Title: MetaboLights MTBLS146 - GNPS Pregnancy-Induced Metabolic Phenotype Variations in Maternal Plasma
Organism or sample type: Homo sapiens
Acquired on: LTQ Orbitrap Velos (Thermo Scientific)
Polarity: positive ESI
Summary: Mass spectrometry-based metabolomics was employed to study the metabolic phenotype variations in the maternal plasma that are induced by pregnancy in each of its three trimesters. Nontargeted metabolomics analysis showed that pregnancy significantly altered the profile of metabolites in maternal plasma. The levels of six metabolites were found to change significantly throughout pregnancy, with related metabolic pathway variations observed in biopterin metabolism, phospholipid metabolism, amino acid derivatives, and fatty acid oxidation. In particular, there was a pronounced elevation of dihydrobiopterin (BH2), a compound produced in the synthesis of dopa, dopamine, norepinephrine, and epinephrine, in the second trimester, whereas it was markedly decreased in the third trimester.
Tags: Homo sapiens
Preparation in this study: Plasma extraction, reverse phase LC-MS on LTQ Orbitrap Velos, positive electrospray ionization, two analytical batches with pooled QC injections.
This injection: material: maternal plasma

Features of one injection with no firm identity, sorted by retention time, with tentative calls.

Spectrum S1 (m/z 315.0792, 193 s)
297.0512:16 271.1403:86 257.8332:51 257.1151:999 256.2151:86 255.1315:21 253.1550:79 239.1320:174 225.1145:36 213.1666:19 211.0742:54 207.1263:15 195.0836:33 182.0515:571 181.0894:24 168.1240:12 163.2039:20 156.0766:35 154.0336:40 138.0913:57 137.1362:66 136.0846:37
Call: The ion is C10H16N2NaO8+. A better scan would help confirm this. Some main peaks are unassigned, so the spectrum may be mixed.

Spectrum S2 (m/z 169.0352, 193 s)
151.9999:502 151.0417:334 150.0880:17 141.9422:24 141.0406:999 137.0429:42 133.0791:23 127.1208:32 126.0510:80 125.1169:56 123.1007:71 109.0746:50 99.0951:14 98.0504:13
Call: [M+H]+ of C5H4N4O3, probably Uric acid, O=c1[nH]c(=O)c2[nH]c(O)nc2[nH]1. A better scan would help confirm this.
Structure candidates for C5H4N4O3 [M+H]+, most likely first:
Uric acid, O=c1[nH]c(=O)c2[nH]c(O)nc2[nH]1 (0.75)
something else (0.25)
Fragment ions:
m/z 141.0406 C4H5N4O2+ loss of CO

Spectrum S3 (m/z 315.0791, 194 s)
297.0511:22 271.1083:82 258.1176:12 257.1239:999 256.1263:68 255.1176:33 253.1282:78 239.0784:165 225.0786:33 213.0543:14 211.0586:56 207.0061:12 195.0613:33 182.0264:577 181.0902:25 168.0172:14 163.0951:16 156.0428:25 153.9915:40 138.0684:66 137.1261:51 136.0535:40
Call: Best ion formula, uncertain: C10H16N2NaO8+. A better scan would help confirm this. Some main peaks are unassigned, so the spectrum may be mixed.

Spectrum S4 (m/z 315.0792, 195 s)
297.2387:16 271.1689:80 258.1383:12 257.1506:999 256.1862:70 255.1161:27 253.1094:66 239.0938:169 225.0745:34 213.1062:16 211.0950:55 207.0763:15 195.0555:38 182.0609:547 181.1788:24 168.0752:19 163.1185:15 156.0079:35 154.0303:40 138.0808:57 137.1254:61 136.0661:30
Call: Best ion formula, uncertain: C10H16N2NaO8+. A better scan would help confirm this. Some main peaks are unassigned, so the spectrum may be mixed.

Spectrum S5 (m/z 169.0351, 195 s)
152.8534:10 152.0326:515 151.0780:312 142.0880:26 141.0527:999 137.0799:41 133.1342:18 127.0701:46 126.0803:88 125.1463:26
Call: The ion is C5H5N4O3+. A better scan would help confirm this. Some main peaks are unassigned, so the spectrum may be mixed.

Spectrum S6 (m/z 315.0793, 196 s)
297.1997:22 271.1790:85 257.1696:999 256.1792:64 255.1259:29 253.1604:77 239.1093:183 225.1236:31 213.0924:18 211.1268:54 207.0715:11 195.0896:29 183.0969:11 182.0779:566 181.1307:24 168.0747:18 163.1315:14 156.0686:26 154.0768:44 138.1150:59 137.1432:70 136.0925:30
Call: The ion is C10H16N2NaO8+. A better scan would help confirm this. Some main peaks are unassigned, so the spectrum may be mixed.

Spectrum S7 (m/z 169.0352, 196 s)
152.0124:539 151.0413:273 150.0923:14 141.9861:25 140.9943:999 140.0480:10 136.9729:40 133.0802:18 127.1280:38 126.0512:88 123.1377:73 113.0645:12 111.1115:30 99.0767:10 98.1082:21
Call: Best ion formula, uncertain: C5H5N4O3+. A better scan would help confirm this. Some main peaks are unassigned, so the spectrum may be mixed.

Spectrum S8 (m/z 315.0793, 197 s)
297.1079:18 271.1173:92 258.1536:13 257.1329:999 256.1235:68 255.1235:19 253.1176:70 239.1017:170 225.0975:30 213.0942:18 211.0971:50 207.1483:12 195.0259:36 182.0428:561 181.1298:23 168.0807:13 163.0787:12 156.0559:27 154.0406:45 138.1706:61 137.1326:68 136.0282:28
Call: The ion is C10H16N2NaO8+. A better scan would help confirm this. Some main peaks are unassigned, so the spectrum may be mixed.
